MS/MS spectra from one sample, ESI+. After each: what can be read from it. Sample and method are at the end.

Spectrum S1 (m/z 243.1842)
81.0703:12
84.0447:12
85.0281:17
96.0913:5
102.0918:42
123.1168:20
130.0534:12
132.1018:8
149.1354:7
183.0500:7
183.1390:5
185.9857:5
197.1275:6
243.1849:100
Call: By mass alone: 123.1168 C9H15+, 81.0703 C6H9+. No confident formula. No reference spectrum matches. RT = 2.4 min

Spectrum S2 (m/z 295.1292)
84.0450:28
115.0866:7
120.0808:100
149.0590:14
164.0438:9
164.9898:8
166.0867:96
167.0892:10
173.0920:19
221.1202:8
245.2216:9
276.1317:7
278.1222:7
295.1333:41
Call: [M+H]+ of C14H18N2O5; best candidate, uncertain: Glutamylphenylalanine, NC(CCC(=O)NC(Cc1ccccc1)C(=O)O)C(=O)O. Estimated probability 0.56. RT = 2.4 min.
Possible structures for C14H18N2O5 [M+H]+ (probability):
- Glutamylphenylalanine, NC(CCC(=O)NC(Cc1ccccc1)C(=O)O)C(=O)O (0.56)
- CC(=O)NC(CO)C(=O)NC(Cc1ccccc1)C(=O)O (0.05)
- something else (0.39)
Peak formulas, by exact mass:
- m/z 84.0450 C4H6NO+
- m/z 115.0866 C5H11N2O+
- m/z 120.0808 C8H10N+
- m/z 149.0590 C9H9O2+
- m/z 166.0867 C9H12NO2+
- m/z 173.0920 C7H13N2O3+

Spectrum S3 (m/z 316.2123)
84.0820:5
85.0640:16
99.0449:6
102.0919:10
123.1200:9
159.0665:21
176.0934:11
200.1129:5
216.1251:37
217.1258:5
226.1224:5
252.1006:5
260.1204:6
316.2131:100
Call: The ion is C16H30NO5+. This scan alone may not settle the call. RT = 2.4 min

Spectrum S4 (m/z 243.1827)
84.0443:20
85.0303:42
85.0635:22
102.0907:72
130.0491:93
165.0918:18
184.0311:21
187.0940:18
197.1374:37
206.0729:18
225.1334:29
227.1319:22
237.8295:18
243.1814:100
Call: By mass alone: 84.0443 C4H6NO+. No confident formula. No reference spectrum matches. RT = 2.4 min

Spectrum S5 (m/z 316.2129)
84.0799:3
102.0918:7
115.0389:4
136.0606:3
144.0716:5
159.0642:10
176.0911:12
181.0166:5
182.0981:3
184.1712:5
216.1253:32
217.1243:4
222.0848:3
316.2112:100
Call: The ion is C16H30NO5+. This scan alone may not settle the call. RT = 2.4 min

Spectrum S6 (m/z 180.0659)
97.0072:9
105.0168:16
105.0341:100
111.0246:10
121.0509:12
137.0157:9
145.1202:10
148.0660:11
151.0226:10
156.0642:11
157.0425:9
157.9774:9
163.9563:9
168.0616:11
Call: Ion formula probably C9H10NO3+. Estimated probability 0.84. RT = 2.4 min.
Peak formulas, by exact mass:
- m/z 105.0341 C7H5O+ (C2H5NO2 lost)

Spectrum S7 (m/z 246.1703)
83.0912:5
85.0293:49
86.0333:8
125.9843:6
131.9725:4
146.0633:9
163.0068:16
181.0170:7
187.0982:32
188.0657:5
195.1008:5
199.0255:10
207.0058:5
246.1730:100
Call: No confident formula. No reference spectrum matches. RT = 2.5 min

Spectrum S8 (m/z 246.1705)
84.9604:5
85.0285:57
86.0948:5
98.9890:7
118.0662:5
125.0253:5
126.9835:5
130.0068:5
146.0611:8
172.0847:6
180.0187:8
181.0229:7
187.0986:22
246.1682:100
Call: By mass alone: 85.0285 C4H5O2+. No confident formula. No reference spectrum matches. RT = 2.5 min

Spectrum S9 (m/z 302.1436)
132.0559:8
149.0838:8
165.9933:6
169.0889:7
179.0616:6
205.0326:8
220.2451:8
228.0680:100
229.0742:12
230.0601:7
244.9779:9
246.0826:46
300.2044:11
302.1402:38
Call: By mass alone: 132.0559 C7H6N3+. No confident formula. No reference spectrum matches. RT = 2.5 min

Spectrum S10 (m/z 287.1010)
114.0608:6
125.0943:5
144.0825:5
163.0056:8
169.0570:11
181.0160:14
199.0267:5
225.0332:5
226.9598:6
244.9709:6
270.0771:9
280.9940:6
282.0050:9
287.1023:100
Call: Ion formula probably C13H16N2NaO4+. This scan alone may not settle the call. RT = 2.5 min

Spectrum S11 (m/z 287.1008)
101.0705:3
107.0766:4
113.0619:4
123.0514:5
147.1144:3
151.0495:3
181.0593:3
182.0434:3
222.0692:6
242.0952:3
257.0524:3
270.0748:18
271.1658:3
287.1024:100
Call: Ion formula probably C13H16N2NaO4+. This scan alone may not settle the call. RT = 2.5 min

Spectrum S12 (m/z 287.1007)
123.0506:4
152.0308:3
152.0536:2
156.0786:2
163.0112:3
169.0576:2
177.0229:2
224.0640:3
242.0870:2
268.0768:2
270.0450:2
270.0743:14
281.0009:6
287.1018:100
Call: The ion is C13H16N2NaO4+. This scan alone may not settle the call. RT = 2.5 min

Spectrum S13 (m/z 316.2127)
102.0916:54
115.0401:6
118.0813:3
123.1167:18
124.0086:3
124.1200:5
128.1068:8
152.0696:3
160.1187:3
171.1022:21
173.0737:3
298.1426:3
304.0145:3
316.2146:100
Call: Formula candidates: C16H30NO5+, score 0.50. The first would be C16H29NO5 as [M+H]+. Under C16H30NO5+: assigned ions: 171.1022 C9H15O3+, 128.1068 C7H14NO+, 123.1167 C9H15+, 115.0401 C5H7O3+, 102.0916 C5H12NO+. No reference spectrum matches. RT = 2.5 min

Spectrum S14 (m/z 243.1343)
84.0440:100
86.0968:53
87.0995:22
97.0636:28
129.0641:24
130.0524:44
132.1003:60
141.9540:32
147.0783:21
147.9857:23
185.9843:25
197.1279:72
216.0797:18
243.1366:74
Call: Mass differences fit CH2O2 to 197.1279. By mass alone: 86.0968 C5H12N+, 84.0440 C4H6NO+. No confident formula. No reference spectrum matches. RT = 2.5 min

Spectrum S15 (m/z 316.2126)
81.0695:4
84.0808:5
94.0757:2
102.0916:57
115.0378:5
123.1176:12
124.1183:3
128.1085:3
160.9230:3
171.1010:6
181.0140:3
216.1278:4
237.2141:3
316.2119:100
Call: C16H30NO5+; most likely C16H29NO5 as [M+H]+. No structure assigned. This scan alone may not settle the call. Estimated probability 0.74. RT = 2.6 min.
Possible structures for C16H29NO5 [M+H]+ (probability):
- COC(=O)CCC(=O)OCCN1C(C)(C)CC(O)CC1(C)C (0.16)
- something else (0.84)
Peak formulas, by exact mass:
- m/z 81.0695 C6H9+
- m/z 84.0808 C5H10N+
- m/z 102.0916 C5H12NO+
- m/z 123.1176 C9H15+
- m/z 171.1010 C9H15O3+
- m/z 316.2119 C16H30NO5+ precursor

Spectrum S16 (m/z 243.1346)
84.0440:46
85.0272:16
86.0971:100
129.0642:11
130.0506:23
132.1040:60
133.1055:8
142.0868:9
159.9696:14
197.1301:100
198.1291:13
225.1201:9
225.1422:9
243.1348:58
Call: C11H19N2O4+; most likely C11H18N2O4 as [M+H]+. No structure assigned. RT = 2.6 min

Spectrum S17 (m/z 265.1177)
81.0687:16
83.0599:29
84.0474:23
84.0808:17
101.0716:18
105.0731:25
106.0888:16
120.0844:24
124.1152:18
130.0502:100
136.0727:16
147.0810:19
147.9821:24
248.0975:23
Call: By mass alone: 130.0502 C5H8NO3+, 101.0716 C4H9N2O+, 84.0808 C5H10N+, 83.0599 C4H7N2+. No confident formula. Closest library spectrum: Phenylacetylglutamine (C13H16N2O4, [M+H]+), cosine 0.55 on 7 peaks; too weak to name it. RT = 2.6 min

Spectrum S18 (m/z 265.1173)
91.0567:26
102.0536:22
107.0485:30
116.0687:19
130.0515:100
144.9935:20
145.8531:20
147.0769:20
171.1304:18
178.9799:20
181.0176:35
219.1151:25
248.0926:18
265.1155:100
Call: By mass alone: 147.0769 C5H11N2O3+. No confident formula. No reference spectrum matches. RT = 2.6 min

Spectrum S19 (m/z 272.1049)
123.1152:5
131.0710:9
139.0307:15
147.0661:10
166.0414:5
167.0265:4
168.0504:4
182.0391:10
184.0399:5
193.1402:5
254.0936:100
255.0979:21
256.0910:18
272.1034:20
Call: The ion is C13H19ClNO3+. RT = 2.7 min

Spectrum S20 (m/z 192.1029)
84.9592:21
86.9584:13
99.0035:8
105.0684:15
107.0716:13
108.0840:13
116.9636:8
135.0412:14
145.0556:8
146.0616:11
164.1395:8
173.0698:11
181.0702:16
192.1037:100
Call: Ion formula probably C11H14NO2+. This scan alone may not settle the call. RT = 2.7 min

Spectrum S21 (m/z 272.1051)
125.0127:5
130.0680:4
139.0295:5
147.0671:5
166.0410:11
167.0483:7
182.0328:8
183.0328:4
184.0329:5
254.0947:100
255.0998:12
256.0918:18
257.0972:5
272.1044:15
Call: C13H19ClNO3+; most likely C13H18ClNO3 as [M+H]+. No structure assigned. This scan alone may not settle the call. Estimated probability 0.71. RT = 2.7 min.
Peak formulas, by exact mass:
- m/z 254.0947 C13H17ClNO2+ (H2O lost)
- m/z 272.1044 C13H19ClNO3+ precursor

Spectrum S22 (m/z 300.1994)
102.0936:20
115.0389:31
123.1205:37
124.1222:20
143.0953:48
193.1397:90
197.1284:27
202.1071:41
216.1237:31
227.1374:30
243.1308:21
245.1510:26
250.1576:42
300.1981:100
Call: No confident formula. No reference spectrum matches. RT = 2.8 min

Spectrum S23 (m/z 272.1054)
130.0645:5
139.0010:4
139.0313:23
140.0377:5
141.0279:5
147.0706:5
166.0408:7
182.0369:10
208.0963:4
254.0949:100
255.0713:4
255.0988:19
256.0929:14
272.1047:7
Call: C13H19ClNO3+; most likely C13H18ClNO3 as [M+H]+. No structure assigned. Estimated probability 0.90. RT = 2.8 min.
Possible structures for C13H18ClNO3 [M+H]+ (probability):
- CC(NC(C)(CO)CO)C(=O)c1cccc(Cl)c1 (in silico) (0.12)
- CC1NC(C)(CO)COC1(O)c1cccc(Cl)c1 (in silico) (0.04)
- 2-(3-chlorophenyl)-4-hydroxy-3,5,5-trimethylmorpholin-2-ol, CC1N(O)C(C)(C)COC1(O)c1cccc(Cl)c1 (0.03)
- something else (0.81)
Peak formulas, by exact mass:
- m/z 130.0645 C9H8N+
- m/z 139.0313 C8H8Cl+
- m/z 182.0369 C9H9ClNO+ (C4H10O2 lost)
- m/z 254.0949 C13H17ClNO2+ (H2O lost)
- m/z 272.1047 C13H19ClNO3+ precursor

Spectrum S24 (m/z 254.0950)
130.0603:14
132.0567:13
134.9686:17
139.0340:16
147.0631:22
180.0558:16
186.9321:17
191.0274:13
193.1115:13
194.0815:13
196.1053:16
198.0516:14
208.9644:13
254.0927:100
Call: No confident formula. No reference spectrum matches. RT = 2.8 min

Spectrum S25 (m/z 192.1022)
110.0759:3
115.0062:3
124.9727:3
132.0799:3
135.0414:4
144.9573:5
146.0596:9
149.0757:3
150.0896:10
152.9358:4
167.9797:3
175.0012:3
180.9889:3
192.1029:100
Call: Ion formula probably C11H14NO2+. RT = 2.8 min

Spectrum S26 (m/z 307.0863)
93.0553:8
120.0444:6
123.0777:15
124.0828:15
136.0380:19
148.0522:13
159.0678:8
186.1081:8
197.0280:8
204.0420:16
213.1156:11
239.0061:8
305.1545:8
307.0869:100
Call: Ion formula probably C13H15N4O3S+. This scan alone may not settle the call. RT = 2.8 min

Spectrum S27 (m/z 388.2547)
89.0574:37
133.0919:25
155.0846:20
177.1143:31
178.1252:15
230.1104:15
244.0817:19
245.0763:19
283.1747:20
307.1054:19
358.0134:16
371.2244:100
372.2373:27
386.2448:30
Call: Ion formula probably C16H38NO9+. This scan alone may not settle the call. Some main peaks are unassigned, so the spectrum may be mixed. RT = 2.8 min

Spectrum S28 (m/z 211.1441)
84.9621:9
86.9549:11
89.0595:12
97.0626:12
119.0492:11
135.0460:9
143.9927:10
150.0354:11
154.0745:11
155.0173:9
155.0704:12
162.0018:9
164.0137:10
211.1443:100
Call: Ion formula probably C11H19N2O2+. This scan alone may not settle the call. RT = 2.8 min

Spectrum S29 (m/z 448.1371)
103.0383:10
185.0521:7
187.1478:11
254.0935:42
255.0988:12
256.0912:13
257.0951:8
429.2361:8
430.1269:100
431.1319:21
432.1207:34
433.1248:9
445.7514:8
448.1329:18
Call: Ion formula probably C23H23NNaO7+. Estimated probability 0.69. RT = 2.8 min.
Peak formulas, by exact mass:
- m/z 103.0383 C4H7O3+
- m/z 187.1478 C14H19+
- m/z 254.0935 C17H13NNa+
- m/z 257.0951 C17H14NaO+
- m/z 430.1269 C23H21NNaO6+ (H2O lost)
- m/z 448.1329 C23H23NNaO7+ precursor

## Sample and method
Organism: Homo sapiens
MS platform: maXis 4G
Preparation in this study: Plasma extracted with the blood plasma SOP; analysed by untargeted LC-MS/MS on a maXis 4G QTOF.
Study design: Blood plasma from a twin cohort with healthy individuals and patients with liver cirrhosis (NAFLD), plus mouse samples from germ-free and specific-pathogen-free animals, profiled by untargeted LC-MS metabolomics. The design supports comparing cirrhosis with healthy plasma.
Material: blood plasma
Clinical group: healthy
Data set: Nobel twin study blood plasma
Keywords: blood, serum, twins, NAFLD, Cirrhosis
